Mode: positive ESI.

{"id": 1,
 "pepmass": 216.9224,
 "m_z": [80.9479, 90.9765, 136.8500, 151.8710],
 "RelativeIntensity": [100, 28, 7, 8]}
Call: Reads as inorganic or metal-containing ion. (p = 0.65). Observed at 508 s.

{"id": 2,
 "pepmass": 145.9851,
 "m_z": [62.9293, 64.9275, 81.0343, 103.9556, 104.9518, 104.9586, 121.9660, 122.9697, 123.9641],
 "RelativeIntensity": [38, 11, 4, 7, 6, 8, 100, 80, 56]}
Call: Reads as inorganic or metal-containing ion. (p = 0.80). Observed at 512 s.

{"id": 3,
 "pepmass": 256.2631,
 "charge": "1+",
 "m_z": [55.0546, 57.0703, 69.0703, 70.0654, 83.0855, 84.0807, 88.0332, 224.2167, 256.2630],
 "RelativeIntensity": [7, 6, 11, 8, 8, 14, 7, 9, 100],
 "annotation": ["C4H7+", "C4H9+", "C5H9+", "C4H8N+", "C6H11+", "C5H10N+", "", "", "C16H34NO+ (precursor)"]}
Call: Ion C16H34NO+, likely [M+H]+ of C16H33NO; structure open. (p = 0.83). Observed at 513 s.

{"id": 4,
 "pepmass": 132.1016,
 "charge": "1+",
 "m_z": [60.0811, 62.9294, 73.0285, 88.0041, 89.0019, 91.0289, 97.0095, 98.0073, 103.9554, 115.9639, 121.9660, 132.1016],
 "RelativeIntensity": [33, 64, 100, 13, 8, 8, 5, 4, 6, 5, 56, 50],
 "annotation": ["C3H10N+", "", "C3H5O2+", "", "", "", "", "", "", "", "", "C6H14NO2+ (precursor)"]}
Call: Ion C6H14NO2+, likely [M]+ of C6H14NO2; structure open. Class: Organonitrogen compounds. (p = 0.80). Observed at 514 s.
Candidates, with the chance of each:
  0.26 2-formyloxyethyl(trimethyl)azanium, C[N+](C)(C)CCOC=O as [M]+
  0.11 Beta-alanine betaine, C[N+](C)(C)CCC(=O)[O-] as [M+H]+
  0.63 something else

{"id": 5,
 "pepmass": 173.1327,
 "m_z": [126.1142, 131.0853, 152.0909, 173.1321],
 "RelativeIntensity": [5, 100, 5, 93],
 "annotation": ["", "C10H11+", "", "C13H17+ (precursor)"]}
Call: Tentative composition C13H17+. Possibly formed in the source. (p = 0.86). Observed at 515 s.

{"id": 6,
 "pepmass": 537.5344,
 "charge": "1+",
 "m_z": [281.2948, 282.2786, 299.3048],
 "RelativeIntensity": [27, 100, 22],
 "annotation": ["C18H37N2+", "C18H36NO+", "C18H39N2O+"]}
Call: [M+H]+ of C34H68N2O2; probably N-[2-(hexadecanoylamino)ethyl]hexadecanamide, CCCCCCCCCCCCCCCC(=O)NCCNC(=O)CCCCCCCCCCCCCCC or a near isomer. Class: Fatty Acyls. (p = 0.73). Observed at 523 s.
Candidates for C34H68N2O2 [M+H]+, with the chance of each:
  0.73 N-[2-(hexadecanoylamino)ethyl]hexadecanamide, CCCCCCCCCCCCCCCC(=O)NCCNC(=O)CCCCCCCCCCCCCCC
  0.04 2-hexyl-N-[2-(2-hexyldecanoylamino)ethyl]decanamide, CCCCCCCCC(CCCCCC)C(=O)NCCNC(=O)C(CCCCCC)CCCCCCCC
  0.23 something else

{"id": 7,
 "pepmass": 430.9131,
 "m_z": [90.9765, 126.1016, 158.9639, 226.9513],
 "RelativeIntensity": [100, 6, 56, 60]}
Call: Reads as salt cluster ion (C6H6O12Na7+). (p = 0.84). Observed at 529 s.

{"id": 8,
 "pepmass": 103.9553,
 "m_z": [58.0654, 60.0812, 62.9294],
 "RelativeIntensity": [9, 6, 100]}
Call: No confident match or formula. Observed at 530 s.

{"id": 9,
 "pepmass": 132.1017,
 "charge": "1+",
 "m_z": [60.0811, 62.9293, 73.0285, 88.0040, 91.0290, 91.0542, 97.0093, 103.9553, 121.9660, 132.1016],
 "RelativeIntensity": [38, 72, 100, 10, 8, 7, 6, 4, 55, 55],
 "annotation": ["C3H10N+", "", "C3H5O2+", "", "", "", "", "", "", "C6H14NO2+ (precursor)"]}
Call: Ion C6H14NO2+, likely [M]+ of C6H14NO2; structure open. Class: Organonitrogen compounds. (p = 0.80). Observed at 537 s.
Candidates, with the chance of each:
  0.26 2-formyloxyethyl(trimethyl)azanium, C[N+](C)(C)CCOC=O as [M]+
  0.11 Beta-alanine betaine, C[N+](C)(C)CCC(=O)[O-] as [M+H]+
  0.63 something else

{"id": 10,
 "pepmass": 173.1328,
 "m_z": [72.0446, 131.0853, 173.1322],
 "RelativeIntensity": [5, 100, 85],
 "annotation": ["", "C10H11+", "C13H17+ (precursor)"]}
Call: Tentative composition C13H17+. A better scan would help confirm this. (p = 0.62). Observed at 538 s.

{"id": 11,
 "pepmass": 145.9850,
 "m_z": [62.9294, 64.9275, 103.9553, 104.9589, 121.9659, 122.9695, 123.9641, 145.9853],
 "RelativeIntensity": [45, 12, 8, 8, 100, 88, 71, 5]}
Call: Reads as inorganic or metal-containing ion. (p = 0.80). Observed at 539 s.

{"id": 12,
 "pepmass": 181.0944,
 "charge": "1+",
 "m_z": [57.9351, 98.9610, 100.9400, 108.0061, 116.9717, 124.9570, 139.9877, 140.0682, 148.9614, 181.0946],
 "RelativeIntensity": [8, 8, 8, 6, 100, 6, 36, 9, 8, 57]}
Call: Tentative composition C7H14N2NaO2+. Some main peaks are unassigned, so the spectrum may be mixed. Observed at 543 s.

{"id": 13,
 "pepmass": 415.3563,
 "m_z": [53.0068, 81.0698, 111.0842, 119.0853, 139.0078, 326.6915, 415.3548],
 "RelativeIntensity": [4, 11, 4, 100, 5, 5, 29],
 "annotation": ["", "C6H9+", "", "C9H11+", "", "", "C28H47O2+ (precursor)"]}
Call: Tentative composition C28H47O2+. (p = 0.84). Observed at 545 s.
Candidates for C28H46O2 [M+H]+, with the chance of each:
  0.22 CC(=CCC1=CC(=O)C(C)=C(C)C1=O)CCCC(C)CCCC(C)CCCC(C)C
  0.13 CC(=CCC1=C(C)C(=O)C(C)=CC1=O)CCCC(C)CCCC(C)CCCC(C)C
  0.12 Cc1ccc(C)c(CCCCCCC2(C(=O)O)CC2)c1CCCCCCC(C)(C)C
  0.10 CC(=CCC1=C(C)C(=O)C=C(C)C1=O)CCCC(C)CCCC(C)CCCC(C)C
  0.05 Cc1cc(CCCCCCC(C)(C)C)c(CCCCCCC2(C(=O)O)CC2)cc1C
  0.38 something else

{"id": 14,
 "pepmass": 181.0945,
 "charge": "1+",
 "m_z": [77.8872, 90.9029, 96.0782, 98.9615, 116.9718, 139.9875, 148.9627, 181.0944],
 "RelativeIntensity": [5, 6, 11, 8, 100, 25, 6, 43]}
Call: Tentative composition C7H14N2NaO2+. Some main peaks are unassigned, so the spectrum may be mixed. Observed at 565 s.

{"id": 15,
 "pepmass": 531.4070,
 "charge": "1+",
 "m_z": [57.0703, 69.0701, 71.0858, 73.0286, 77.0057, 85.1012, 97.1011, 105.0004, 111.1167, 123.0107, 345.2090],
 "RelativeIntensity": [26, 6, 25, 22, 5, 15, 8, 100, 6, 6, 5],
 "annotation": ["C4H9+", "C5H9+", "C5H11+", "C3H5O2+", "C2H5OS+", "C6H13+", "C7H13+", "C3H5O2S+", "C8H15+", "C3H7O3S+", "C18H33O4S+"]}
Call: [M+H]+ of C30H58O5S; probably CCCCCCCCCCCCOC(=O)CCSCCC(=O)OCCCCCCC(O)CCCCC or a near isomer. Class: Carboxylic acids and derivatives. (p = 0.87). Observed at 587 s.
Candidates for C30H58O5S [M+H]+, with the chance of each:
  0.30 Didodecyl 3,3'-sulphinylbispropionate, CCCCCCCCCCCCOC(=O)CC[S+]([O-])CCC(=O)OCCCCCCCCCCCC
  0.05 CCCCCCCCCCCCOC(=O)CCSCCC(=O)OCCCCCCC(O)CCCCC
  0.04 CCCCCCCCCCCCOC(=O)CCSCC(O)C(=O)OCCCCCCCCCCCC
  0.03 CC(C)CCCCCCCCCOC(=O)CC[S+]([O-])CCC(=O)OCCCCCCCCCC(C)C (in silico)
  0.03 CCCCCCCCCCCCOC(=O)CCSCCC(=O)OCCCCCCCCCCCCO (in silico)
  0.55 something else

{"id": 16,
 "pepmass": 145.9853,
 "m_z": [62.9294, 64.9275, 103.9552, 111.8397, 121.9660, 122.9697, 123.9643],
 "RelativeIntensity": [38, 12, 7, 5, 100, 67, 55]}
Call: Reads as inorganic or metal-containing ion. (p = 0.80). Observed at 607 s.

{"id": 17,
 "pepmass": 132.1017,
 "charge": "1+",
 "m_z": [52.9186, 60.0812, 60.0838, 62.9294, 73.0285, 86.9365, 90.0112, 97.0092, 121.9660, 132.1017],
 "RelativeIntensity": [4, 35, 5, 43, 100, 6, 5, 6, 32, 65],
 "annotation": ["", "C3H10N+", "", "", "C3H5O2+", "", "", "", "", "C6H14NO2+ (precursor)"]}
Call: Ion C6H14NO2+, likely [M]+ of C6H14NO2; structure open. Class: Organonitrogen compounds. (p = 0.79). Observed at 609 s.
Candidates, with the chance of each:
  0.26 2-formyloxyethyl(trimethyl)azanium, C[N+](C)(C)CCOC=O as [M]+
  0.11 Beta-alanine betaine, C[N+](C)(C)CCC(=O)[O-] as [M+H]+
  0.63 something else

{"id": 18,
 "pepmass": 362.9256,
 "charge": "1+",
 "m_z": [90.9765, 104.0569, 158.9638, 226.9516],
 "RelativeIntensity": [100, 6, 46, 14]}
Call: Reads as salt cluster ion (C5H5O10Na6+). (p = 0.94). Observed at 621 s.

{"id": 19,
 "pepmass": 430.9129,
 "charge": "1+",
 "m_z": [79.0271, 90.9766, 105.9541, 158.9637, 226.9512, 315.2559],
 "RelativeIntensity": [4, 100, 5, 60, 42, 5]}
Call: Reads as salt cluster ion (C6H6O12Na7+). (p = 0.84). Observed at 622 s.

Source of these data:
Source given for the study: environmental samples
Instrument: Q Exactive
This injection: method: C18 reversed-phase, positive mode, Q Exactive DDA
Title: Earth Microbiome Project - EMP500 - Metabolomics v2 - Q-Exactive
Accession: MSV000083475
